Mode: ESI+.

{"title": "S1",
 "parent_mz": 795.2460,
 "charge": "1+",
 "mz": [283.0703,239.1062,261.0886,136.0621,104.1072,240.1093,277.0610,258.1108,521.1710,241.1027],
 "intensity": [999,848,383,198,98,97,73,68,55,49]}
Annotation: No confident formula. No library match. It comes off at 0.7 min.

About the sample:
Organism: Mus musculus
Instrument: Q Exactive
Preparation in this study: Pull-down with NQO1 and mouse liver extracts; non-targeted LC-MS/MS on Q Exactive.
Material: liver extract
Project: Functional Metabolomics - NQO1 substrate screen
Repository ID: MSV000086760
